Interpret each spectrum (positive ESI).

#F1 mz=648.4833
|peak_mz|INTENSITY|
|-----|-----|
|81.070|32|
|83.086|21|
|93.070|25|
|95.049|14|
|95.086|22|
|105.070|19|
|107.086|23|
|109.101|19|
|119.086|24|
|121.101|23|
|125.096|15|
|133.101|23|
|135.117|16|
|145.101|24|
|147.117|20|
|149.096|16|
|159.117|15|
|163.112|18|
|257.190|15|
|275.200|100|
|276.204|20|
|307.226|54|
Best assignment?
Tentative formulas, best first: C38H66NO7+ (score 0.80, explains 96%). If C38H66NO7+: fragment formulas: 307.226 C19H31O3+, 275.200 C18H27O2+, 257.190 C18H25O+, 163.112 C11H15O+, 159.117 C12H15+, 149.096 C10H13O+, 147.117 C11H15+, 145.101 C11H13+, 135.117 C10H15+, 133.101 C10H13+, 125.096 C8H13O+, 121.101 C9H13+, 119.086 C9H11+, 109.101 C8H13+, 107.086 C8H11+, 105.070 C8H9+, 95.086 C7H11+, 95.049 C6H7O+, 93.070 C7H9+, 83.086 C6H11+, 81.070 C6H9+. Eluted at 5.9 min.

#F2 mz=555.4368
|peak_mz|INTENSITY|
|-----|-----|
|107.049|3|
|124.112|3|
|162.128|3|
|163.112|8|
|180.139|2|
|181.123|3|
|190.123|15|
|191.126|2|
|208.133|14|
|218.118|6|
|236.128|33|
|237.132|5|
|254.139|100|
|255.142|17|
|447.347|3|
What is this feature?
Tentative composition C31H59N2O6+. Estimated probability 0.57. Eluted at 5.9 min.
Annotated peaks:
163.112: C11H15O+
190.123: C12H16NO+
208.133: C12H18NO2+
218.118: C13H16NO2+
236.128: C13H18NO3+
254.139: C13H20NO4+

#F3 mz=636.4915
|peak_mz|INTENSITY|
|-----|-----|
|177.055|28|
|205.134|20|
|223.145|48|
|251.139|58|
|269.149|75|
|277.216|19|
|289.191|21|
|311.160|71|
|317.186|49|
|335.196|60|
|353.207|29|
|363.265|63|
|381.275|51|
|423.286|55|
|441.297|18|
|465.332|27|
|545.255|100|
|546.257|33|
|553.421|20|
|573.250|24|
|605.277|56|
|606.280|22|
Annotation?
No confident match or formula. Eluted at 5.9 min.

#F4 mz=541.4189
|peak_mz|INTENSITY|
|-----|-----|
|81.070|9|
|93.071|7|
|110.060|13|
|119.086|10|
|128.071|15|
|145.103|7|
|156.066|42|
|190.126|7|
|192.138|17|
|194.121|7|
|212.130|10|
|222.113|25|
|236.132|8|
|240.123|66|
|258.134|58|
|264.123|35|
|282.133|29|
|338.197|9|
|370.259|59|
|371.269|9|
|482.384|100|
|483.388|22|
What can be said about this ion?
By mass alone: 119.086 C9H11+, 93.071 C7H9+, 81.070 C6H9+. Eluted at 5.9 min.

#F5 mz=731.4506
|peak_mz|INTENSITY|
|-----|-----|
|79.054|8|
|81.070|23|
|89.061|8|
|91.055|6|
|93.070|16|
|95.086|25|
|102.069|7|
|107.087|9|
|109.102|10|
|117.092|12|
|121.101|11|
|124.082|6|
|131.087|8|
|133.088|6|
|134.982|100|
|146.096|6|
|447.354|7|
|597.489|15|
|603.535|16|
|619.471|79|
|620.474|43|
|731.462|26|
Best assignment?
By mass alone: 121.101 C9H13+, 95.086 C7H11+, 93.070 C7H9+, 91.055 C7H7+, 89.061 C4H9O2+, 81.070 C6H9+, 79.054 C6H7+. Eluted at 5.9 min.

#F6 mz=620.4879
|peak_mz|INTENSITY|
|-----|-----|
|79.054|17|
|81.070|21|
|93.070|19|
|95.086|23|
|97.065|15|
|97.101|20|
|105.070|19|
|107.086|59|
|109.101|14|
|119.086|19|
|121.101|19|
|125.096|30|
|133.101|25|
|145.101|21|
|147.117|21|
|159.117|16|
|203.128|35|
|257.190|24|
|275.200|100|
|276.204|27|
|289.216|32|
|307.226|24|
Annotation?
Tentative composition C37H66NO6+. Estimated probability 0.56. Eluted at 5.9 min.
Annotated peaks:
79.054: C6H7+
81.070: C6H9+
93.070: C7H9+
95.086: C7H11+
97.065: C6H9O+
97.101: C7H13+
105.070: C8H9+
107.086: C8H11+
109.101: C8H13+
119.086: C9H11+
121.101: C9H13+
125.096: C8H13O+
133.101: C10H13+
145.101: C11H13+
147.117: C11H15+
159.117: C12H15+
203.128: C10H19O4+
257.190: C18H25O+
275.200: C18H27O2+
289.216: C19H29O2+
307.226: C19H31O3+

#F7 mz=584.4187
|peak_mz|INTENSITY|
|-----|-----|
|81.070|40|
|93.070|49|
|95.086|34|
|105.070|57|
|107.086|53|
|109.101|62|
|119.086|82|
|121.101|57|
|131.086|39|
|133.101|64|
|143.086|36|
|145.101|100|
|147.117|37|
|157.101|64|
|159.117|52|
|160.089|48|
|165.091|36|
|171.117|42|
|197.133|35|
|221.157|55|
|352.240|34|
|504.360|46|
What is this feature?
Tentative formulas, best first: C29H62NO8S+ (score 0.09, explains 95%). By mass alone: 171.117 C13H15+, 159.117 C12H15+, 157.101 C12H13+, 147.117 C11H15+, 145.101 C11H13+, 143.086 C11H11+, 133.101 C10H13+, 131.086 C10H11+, 121.101 C9H13+, 119.086 C9H11+, 109.101 C8H13+, 107.086 C8H11+, 105.070 C8H9+, 95.086 C7H11+, 93.070 C7H9+, 81.070 C6H9+. Eluted at 5.9 min.

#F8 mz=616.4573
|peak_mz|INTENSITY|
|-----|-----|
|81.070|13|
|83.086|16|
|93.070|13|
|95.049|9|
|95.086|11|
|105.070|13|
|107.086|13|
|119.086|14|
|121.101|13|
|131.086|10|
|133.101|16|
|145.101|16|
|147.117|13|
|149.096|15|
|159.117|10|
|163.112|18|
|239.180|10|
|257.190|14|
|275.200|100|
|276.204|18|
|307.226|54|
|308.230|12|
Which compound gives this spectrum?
Tentative formulas, best first: C37H62NO6+ (score 0.65, explains 91%). If C37H62NO6+: main product ions: 307.226 C19H31O3+, 275.200 C18H27O2+, 257.190 C18H25O+, 239.180 C18H23+, 163.112 C11H15O+, 159.117 C12H15+, 149.096 C10H13O+, 147.117 C11H15+, 145.101 C11H13+, 133.101 C10H13+, 131.086 C10H11+, 121.101 C9H13+, 119.086 C9H11+, 107.086 C8H11+, 105.070 C8H9+, 95.086 C7H11+, 95.049 C6H7O+, 93.070 C7H9+, 83.086 C6H11+, 81.070 C6H9+. Eluted at 5.9 min.

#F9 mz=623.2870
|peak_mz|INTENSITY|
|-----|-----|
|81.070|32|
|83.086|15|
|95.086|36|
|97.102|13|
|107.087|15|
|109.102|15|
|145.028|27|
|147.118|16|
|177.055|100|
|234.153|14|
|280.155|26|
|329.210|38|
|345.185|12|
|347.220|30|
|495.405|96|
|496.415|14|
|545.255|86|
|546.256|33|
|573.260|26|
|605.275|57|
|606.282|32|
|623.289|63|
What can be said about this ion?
C36H39N4O6+; most likely C36H38N4O6 as [M+H]+. No structure assigned. Class: Tetrapyrroles and derivatives. This scan alone may not settle the call. Estimated probability 0.86. Eluted at 5.9 min.
Annotated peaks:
81.070: C6H9+
83.086: C6H11+
95.086: C7H11+
97.102: C7H13+
145.028: C9H5O2+
177.055: C10H9O3+
280.155: C15H22NO4+
345.185: C24H25O2+
545.255: C34H33N4O3+ (C2H6O3 lost)
605.275: C36H37N4O5+ (H2O lost)
606.282: C36H38N4O5+•
623.289: C36H39N4O6+ precursor

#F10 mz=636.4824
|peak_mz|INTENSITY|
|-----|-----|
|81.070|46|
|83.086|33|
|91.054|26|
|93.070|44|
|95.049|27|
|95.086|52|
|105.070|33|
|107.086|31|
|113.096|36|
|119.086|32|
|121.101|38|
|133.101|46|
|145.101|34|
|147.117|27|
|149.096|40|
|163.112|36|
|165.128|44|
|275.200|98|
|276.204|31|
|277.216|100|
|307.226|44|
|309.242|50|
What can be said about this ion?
Tentative composition C37H66NO7+. Estimated probability 0.61. Eluted at 5.9 min.
Annotated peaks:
81.070: C6H9+
83.086: C6H11+
91.054: C7H7+
93.070: C7H9+
95.049: C6H7O+
95.086: C7H11+
105.070: C8H9+
107.086: C8H11+
113.096: C7H13O+
119.086: C9H11+
121.101: C9H13+
133.101: C10H13+
145.101: C11H13+
147.117: C11H15+
149.096: C10H13O+
163.112: C11H15O+
165.128: C11H17O+
275.200: C18H27O2+
277.216: C18H29O2+
307.226: C19H31O3+
309.242: C19H33O3+

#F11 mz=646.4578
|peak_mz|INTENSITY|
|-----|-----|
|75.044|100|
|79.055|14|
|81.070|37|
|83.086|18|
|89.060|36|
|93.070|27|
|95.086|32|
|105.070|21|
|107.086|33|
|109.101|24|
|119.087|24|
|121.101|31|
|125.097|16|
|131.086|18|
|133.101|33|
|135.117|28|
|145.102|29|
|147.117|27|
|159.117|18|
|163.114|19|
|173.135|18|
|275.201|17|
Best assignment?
Tentative formulas, best first: C40H60N3O4+ (score 0.08, explains 87%). By mass alone: 159.117 C12H15+, 147.117 C11H15+, 145.102 C11H13+, 135.117 C10H15+, 133.101 C10H13+, 131.086 C10H11+, 125.097 C8H13O+, 121.101 C9H13+, 109.101 C8H13+, 107.086 C8H11+, 105.070 C8H9+, 95.086 C7H11+, 93.070 C7H9+, 89.060 C4H9O2+, 83.086 C6H11+, 81.070 C6H9+, 79.055 C6H7+, 75.044 C3H7O2+. Often a marker: 89.060 (polyethylene glycol unit); isomers are possible. Eluted at 5.8 min.

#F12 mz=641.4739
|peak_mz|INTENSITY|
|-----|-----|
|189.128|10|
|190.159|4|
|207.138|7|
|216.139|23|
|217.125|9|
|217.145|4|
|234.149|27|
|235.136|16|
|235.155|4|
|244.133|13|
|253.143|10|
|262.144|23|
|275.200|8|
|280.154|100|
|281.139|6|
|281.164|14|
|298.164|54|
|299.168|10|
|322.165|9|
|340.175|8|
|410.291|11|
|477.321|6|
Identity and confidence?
Tentative composition C35H65N2O8+. Estimated probability 0.67. Eluted at 5.9 min.
Annotated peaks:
189.128: C13H17O+
190.159: C13H20N+
207.138: C13H19O2+
216.139: C14H18NO+
234.149: C14H20NO2+
235.136: C17H17N+•
244.133: C15H18NO2+
253.143: C14H21O4+
262.144: C15H20NO3+
275.200: C18H27O2+
280.154: C15H22NO4+
281.139: C15H21O5+
281.164: C18H21N2O+
298.164: C15H24NO5+
322.165: C17H24NO5+
340.175: C17H26NO6+
410.291: C23H40NO5+

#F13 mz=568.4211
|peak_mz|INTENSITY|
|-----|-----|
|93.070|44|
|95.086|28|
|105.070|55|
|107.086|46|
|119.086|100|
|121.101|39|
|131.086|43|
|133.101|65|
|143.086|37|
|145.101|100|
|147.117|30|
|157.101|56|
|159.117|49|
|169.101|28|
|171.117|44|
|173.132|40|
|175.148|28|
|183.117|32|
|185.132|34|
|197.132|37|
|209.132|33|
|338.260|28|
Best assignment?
Tentative formulas, best first: C32H58NO7+ (score 0.74, explains 100%). If C32H58NO7+: peaks explained: 209.132 C16H17+, 197.132 C15H17+, 185.132 C14H17+, 183.117 C14H15+, 175.148 C13H19+, 173.132 C13H17+, 171.117 C13H15+, 169.101 C13H13+, 159.117 C12H15+, 157.101 C12H13+, 147.117 C11H15+, 145.101 C11H13+, 143.086 C11H11+, 133.101 C10H13+, 131.086 C10H11+, 121.101 C9H13+, 119.086 C9H11+, 107.086 C8H11+, 105.070 C8H9+, 95.086 C7H11+, 93.070 C7H9+. Eluted at 6.0 min.

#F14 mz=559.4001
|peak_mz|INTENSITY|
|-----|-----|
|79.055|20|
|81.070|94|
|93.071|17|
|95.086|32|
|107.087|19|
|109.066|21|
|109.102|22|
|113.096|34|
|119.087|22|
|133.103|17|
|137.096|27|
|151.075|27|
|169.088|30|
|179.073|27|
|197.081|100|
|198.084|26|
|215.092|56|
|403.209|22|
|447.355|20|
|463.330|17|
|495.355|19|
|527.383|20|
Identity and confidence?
Tentative composition C32H56NaO6+. This ion alone may not settle the call. Estimated probability 0.69. Eluted at 5.9 min.
Annotated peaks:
79.055: C6H7+
81.070: C6H9+
95.086: C7H11+
109.066: C7H9O+
113.096: C7H13O+
137.096: C9H13O+
151.075: C9H11O2+
197.081: C10H13O4+
215.092: C10H15O5+
403.209: C21H32NaO6+ (C11H24 lost)

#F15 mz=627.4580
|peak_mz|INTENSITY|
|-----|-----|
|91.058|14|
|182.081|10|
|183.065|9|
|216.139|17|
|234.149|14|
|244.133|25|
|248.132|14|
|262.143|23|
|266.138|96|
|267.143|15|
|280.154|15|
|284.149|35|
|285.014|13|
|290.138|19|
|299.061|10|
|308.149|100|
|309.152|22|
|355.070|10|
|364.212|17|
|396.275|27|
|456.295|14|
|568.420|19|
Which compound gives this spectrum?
Tentative composition C34H63N2O8+. Estimated probability 0.56. Eluted at 5.8 min.
Annotated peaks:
182.081: C9H12NO3+
183.065: C9H11O4+
216.139: C14H18NO+
234.149: C14H20NO2+
244.133: C15H18NO2+
248.132: C17H16N2+•
262.143: C15H20NO3+
266.138: C14H20NO4+
280.154: C15H22NO4+
284.149: C14H22NO5+
290.138: C16H20NO4+
308.149: C16H22NO5+
396.275: C22H38NO5+
456.295: C24H42NO7+ (C10H21NO lost)
568.420: C32H58NO7+ (C2H5NO lost)

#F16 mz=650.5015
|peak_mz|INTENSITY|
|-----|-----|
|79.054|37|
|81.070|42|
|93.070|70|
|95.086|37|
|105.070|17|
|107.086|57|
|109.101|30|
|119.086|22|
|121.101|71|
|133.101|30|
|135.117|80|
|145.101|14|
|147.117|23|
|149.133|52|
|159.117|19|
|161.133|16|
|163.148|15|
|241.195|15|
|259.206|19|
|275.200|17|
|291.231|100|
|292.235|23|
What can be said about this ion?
Tentative formulas, best first: C38H68NO7+ (score 0.37, explains 96%). By mass alone: 163.148 C12H19+, 161.133 C12H17+, 159.117 C12H15+, 149.133 C11H17+, 147.117 C11H15+, 145.101 C11H13+, 135.117 C10H15+, 133.101 C10H13+, 121.101 C9H13+, 119.086 C9H11+, 109.101 C8H13+, 107.086 C8H11+, 105.070 C8H9+, 95.086 C7H11+, 93.070 C7H9+, 81.070 C6H9+, 79.054 C6H7+. Eluted at 5.8 min.

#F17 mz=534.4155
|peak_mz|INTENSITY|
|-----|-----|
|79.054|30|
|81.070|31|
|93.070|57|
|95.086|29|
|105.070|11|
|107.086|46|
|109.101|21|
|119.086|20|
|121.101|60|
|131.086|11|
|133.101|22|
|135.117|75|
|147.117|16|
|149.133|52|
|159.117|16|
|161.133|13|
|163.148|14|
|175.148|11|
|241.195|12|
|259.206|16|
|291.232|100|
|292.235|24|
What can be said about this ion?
Tentative composition C32H56NO5+. Eluted at 5.9 min.
Annotated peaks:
79.054: C6H7+
81.070: C6H9+
93.070: C7H9+
95.086: C7H11+
105.070: C8H9+
107.086: C8H11+
109.101: C8H13+
119.086: C9H11+
121.101: C9H13+
131.086: C10H11+
133.101: C10H13+
135.117: C10H15+
147.117: C11H15+
149.133: C11H17+
159.117: C12H15+
161.133: C12H17+
163.148: C12H19+
175.148: C13H19+
241.195: C18H25+
259.206: C18H27O+
291.232: C19H31O2+

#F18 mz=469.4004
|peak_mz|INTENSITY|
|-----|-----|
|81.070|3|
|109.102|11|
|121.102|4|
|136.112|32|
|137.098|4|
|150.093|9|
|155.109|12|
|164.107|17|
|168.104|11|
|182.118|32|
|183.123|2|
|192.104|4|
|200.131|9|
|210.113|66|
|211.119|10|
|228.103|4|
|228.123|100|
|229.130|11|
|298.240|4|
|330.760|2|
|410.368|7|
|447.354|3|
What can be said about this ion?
Tentative formulas, best first: C27H53N2O4+ (score 0.53, explains 68%). The first would be C27H52N2O4 as [M+H]+. If C27H53N2O4+: fragments: 228.123 C11H18NO4+, 210.113 C11H16NO3+, 182.118 C10H16NO2+, 164.107 C10H14NO+, 136.112 C9H14N+. Eluted at 6.0 min.

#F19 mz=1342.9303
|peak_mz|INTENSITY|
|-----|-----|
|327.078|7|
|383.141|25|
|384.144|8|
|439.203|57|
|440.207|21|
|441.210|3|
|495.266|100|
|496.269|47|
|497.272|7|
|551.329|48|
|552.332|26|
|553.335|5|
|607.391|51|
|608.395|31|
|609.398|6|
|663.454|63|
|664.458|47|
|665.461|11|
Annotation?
Tentative composition C84H130NO8P2+. This ion alone may not settle the call. Some main peaks are unassigned, so the spectrum may be mixed. Eluted at 5.9 min.

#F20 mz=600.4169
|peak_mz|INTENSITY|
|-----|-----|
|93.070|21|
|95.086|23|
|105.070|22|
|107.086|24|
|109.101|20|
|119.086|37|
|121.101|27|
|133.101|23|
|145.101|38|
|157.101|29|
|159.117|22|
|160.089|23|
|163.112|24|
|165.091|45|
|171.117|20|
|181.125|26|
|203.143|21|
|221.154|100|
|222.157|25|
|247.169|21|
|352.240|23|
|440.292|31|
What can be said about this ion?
Tentative composition C40H55O4+. The selected precursor is its M+1 isotope peak. Estimated probability 0.80. Eluted at 5.9 min.

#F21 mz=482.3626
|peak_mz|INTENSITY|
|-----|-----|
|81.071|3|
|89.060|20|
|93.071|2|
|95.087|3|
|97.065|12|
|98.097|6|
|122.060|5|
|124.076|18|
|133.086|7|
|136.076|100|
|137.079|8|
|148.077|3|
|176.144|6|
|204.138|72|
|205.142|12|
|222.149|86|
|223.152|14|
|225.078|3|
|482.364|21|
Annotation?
Tentative composition C31H48NO3+. This ion alone may not settle the call. Estimated probability 0.88. Eluted at 5.8 min.
Annotated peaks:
97.065: C6H9O+
98.097: C6H12N+
122.060: C7H8NO+
124.076: C7H10NO+
136.076: C8H10NO+
176.144: C12H18N+
204.138: C13H18NO+
222.149: C13H20NO2+
482.364: C31H48NO3+ precursor

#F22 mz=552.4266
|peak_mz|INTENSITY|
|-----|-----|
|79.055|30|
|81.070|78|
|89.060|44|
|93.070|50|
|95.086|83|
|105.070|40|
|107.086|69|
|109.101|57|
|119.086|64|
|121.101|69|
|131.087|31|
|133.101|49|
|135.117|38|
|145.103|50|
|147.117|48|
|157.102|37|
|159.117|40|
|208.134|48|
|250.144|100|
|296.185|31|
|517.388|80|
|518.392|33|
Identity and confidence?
Tentative composition C32H58NO6+. This ion alone may not settle the call. Estimated probability 0.75. Eluted at 5.8 min.
Annotated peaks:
79.055: C6H7+
81.070: C6H9+
93.070: C7H9+
95.086: C7H11+
105.070: C8H9+
107.086: C8H11+
109.101: C8H13+
119.086: C9H11+
121.101: C9H13+
133.101: C10H13+
135.117: C10H15+
147.117: C11H15+
157.102: C12H13+
159.117: C12H15+
208.134: C12H18NO2+
250.144: C14H20NO3+
296.185: C16H26NO4+
517.388: C32H53O5+ (H2O + NH3 lost)

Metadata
Species: Zea mays with Bacillus subtilis
Instrument: Q-Exactive
Study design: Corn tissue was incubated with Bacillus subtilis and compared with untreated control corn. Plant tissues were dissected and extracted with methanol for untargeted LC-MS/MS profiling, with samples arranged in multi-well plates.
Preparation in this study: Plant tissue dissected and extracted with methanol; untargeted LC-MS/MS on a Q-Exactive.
Extract: methanol
Treatment: Bacillus subtilis inoculation
Material: corn plant tissue
Dataset: Corn-Bacillus Interaction V
Tags: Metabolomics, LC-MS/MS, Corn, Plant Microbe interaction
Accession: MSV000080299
